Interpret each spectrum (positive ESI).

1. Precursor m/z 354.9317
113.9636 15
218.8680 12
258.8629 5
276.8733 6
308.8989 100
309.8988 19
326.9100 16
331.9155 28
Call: Reads as inorganic or metal-containing ion. (p = 0.80). Elutes at 366 s.

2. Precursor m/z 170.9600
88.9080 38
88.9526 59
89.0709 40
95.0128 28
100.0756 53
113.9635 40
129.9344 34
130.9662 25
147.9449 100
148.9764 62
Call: No annotation. Elutes at 380 s.

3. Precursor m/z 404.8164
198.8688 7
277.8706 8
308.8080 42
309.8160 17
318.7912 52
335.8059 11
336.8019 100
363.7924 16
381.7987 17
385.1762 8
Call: Reads as inorganic or metal-containing ion. (p = 0.80). Elutes at 389 s.

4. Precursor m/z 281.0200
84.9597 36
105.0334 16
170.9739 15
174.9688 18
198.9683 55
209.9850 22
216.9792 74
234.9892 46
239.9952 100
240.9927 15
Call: Reads as inorganic or metal-containing ion. (p = 0.80). Elutes at 398 s.

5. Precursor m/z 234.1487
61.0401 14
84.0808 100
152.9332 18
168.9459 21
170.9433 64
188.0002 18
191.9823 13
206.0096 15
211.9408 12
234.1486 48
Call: Ion formula probably C14H20NO2+. This spectrum alone may not be enough to confirm it. Some main peaks are unassigned, so the spectrum may be mixed. Elutes at 406 s.

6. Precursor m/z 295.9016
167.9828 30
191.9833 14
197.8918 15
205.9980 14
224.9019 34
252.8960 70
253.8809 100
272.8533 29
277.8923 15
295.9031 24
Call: Reads as inorganic or metal-containing ion. (p = 0.65). Elutes at 407 s.

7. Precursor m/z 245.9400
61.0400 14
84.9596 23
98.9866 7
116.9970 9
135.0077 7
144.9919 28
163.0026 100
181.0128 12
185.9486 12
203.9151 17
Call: Reads as calcium adduct ion (CaC2H3N2O8Na+). (p = 0.51). Elutes at 410 s.

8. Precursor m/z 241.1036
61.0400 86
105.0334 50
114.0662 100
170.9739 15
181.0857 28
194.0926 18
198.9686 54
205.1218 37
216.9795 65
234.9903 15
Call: Neutral losses: C6H12O6 to 61.0400. By mass alone: 114.0662 C4H8N3O+. Elutes at 415 s.

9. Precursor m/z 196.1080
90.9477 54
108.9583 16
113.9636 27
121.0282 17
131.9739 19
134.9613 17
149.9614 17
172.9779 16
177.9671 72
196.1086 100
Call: Unknown. Elutes at 416 s.

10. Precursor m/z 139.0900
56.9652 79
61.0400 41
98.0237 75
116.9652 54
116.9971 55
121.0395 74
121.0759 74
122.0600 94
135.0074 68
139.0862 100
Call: No annotation. Elutes at 426 s.

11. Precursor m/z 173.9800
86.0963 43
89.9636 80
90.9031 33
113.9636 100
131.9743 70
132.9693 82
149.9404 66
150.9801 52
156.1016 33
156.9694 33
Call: Unknown. Elutes at 450 s.

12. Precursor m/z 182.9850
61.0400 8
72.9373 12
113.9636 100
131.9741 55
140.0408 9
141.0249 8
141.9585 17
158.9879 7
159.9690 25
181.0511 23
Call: Reads as inorganic or metal-containing ion. (p = 0.80). Elutes at 450 s.

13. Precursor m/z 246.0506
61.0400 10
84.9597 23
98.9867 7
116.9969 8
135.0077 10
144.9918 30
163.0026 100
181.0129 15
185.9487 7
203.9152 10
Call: Formula candidates: C11H8N3O4+, score 0.10. Elutes at 452 s.

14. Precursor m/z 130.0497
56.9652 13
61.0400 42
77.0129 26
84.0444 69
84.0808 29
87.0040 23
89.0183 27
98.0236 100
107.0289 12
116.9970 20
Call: Likely formula C5H7NO3 ([M+H]+, ion C5H8NO3+). Elutes at 453 s.

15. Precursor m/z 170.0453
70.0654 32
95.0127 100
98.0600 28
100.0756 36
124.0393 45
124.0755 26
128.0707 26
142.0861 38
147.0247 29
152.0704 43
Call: Likely N-(2-furoyl)glycine, O=C(O)CNC(=O)c1ccco1 or a close isomer (C7H7NO4, [M+H]+). Elutes at 463 s.

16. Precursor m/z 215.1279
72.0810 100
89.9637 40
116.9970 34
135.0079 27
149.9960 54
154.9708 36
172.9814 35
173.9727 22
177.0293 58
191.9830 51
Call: Ion formula probably C11H19O4+. This spectrum alone may not be enough to confirm it. Some main peaks are unassigned, so the spectrum may be mixed. Elutes at 466 s.

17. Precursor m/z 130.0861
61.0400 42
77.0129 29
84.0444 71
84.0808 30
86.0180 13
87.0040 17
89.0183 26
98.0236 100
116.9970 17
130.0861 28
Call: Likely formula C6H11NO2 ([M+H]+, ion C6H12NO2+). Some main peaks are unassigned, so the spectrum may be mixed. Elutes at 512 s.

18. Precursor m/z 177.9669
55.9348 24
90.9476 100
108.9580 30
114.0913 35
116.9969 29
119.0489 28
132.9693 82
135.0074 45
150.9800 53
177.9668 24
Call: Reads as inorganic or metal-containing ion. (p = 0.80). Elutes at 573 s.

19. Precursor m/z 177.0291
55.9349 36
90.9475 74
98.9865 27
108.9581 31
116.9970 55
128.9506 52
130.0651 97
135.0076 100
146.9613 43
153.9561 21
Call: Not annotated. Elutes at 581 s.

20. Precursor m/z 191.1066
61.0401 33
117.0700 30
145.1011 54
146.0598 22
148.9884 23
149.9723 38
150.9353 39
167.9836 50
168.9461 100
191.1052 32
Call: Ion formula probably C12H15O2+. This spectrum alone may not be enough to confirm it. Some main peaks are unassigned, so the spectrum may be mixed. Elutes at 586 s.

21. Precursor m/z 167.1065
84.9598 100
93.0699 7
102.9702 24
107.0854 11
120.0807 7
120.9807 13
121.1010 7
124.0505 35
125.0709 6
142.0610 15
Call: Ion formula probably C10H15O2+. This spectrum alone may not be enough to confirm it. Elutes at 586 s.

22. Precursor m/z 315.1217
61.0401 6
105.0332 19 C7H5O+
149.0595 100 C9H9O2+ (C9H10O3 lost)
230.8817 10
232.9278 6
Call: Likely Diethylene glycol dibenzoate, O=C(OCCOCCOC(=O)c1ccccc1)c1ccccc1 or a close isomer (C18H18O5, [M+H]+). (p = 0.86). Elutes at 597 s.
Candidates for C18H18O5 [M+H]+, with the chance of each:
- Diethylene glycol dibenzoate, O=C(OCCOCCOC(=O)c1ccccc1)c1ccccc1 (41%)
- something else (59%)

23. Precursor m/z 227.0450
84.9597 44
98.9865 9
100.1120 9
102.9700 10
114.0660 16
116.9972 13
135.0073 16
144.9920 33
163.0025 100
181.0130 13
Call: No confident match or formula. Elutes at 600 s.

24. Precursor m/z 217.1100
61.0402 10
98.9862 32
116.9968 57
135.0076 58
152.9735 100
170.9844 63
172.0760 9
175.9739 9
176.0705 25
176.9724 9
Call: No annotation. Elutes at 601 s.

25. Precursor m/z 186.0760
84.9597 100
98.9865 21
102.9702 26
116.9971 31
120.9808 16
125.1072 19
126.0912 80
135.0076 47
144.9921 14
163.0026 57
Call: Composition C8H12NO4+; not identified further. This ion alone may not settle the call. Some main peaks are unassigned, so the spectrum may be mixed. Elutes at 606 s.

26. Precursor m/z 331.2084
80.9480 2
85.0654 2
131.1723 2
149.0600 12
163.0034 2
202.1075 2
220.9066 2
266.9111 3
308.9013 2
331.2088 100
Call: Composition C15H32NaO6+; not identified further. This ion alone may not settle the call. Elutes at 607 s.

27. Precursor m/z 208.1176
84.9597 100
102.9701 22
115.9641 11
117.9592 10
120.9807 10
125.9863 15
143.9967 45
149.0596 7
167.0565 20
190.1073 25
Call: Ion formula probably C8H18NO5+. This spectrum alone may not be enough to confirm it. Some main peaks are unassigned, so the spectrum may be mixed. Elutes at 614 s.

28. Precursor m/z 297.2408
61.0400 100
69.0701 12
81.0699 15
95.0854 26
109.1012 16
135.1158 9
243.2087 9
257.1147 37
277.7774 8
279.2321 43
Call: By mass alone: 109.1012 C8H13+, 95.0854 C7H11+, 81.0699 C6H9+, 69.0701 C5H9+. Elutes at 625 s.

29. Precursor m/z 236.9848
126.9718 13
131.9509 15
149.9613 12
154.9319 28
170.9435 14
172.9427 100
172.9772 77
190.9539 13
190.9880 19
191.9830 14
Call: Reads as inorganic or metal-containing ion. (p = 0.80). Elutes at 626 s.

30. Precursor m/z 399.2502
55.0547 32 C4H7+
57.0703 76 C4H9+
59.0495 8 C3H7O+
83.0855 35 C6H11+
98.9840 19 H4O4P+
101.0960 48 C6H13O+
124.9995 7 C2H6O4P+
143.0103 17 C2H8O5P+
199.0728 100 C6H16O5P+
299.1609 34 C12H28O6P+ (C6H12O lost)
Call: Tentatively Tri(butoxyethyl)phosphate, CCCCOCCOP(=O)(OCCOCCCC)OCCOCCCC (C18H39O7P, [M+H]+). Likely class: Organic phosphoric acids and derivatives. (p = 0.51). Elutes at 633 s.
Candidates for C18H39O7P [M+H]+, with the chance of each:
- Tri(butoxyethyl)phosphate, CCCCOCCOP(=O)(OCCOCCCC)OCCOCCCC (51%)
- something else (49%)

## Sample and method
Mass spectrometer: Q Exactive
Study design: Urine metabolomics of children and adolescents comparing healthy participants with those with type 1 diabetes. Untargeted LC-MS/MS profiling of urine samples, with solvent blanks, washes and standard mixes as controls.
Method: C18 RP-UHPLC positive mode, Q Exactive
Run type: blank
Project: SEED Grants - - Urine
Tags: GNPS, Urine, SEED Grants, Metabolomics
